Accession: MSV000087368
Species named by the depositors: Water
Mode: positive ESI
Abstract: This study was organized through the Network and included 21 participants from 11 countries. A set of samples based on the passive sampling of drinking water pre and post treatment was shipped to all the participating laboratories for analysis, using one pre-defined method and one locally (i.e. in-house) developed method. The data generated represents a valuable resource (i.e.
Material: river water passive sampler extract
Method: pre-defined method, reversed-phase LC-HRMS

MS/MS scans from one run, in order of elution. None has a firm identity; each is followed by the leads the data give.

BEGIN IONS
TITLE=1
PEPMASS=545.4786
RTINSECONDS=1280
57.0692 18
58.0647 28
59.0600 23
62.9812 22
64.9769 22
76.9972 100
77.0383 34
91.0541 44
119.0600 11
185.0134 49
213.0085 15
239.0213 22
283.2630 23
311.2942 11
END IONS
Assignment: Fragments with one fitting formula: 119.0600 C7H7N2+, 91.0541 C7H7+, 77.0383 C6H5+, 59.0600 C2H7N2+, 58.0647 C3H8N+.

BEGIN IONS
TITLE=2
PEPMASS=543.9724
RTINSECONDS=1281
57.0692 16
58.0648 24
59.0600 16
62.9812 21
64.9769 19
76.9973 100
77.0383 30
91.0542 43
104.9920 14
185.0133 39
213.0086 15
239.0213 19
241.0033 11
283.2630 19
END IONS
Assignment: Fragments with one fitting formula: 91.0542 C7H7+, 77.0383 C6H5+, 59.0600 C2H7N2+, 58.0648 C3H8N+.

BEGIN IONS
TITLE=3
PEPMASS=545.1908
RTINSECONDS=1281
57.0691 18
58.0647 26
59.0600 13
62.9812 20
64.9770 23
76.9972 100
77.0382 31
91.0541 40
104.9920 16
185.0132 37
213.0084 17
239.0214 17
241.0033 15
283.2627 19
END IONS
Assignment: Fragments with one fitting formula: 91.0541 C7H7+, 77.0382 C6H5+, 59.0600 C2H7N2+, 58.0647 C3H8N+.
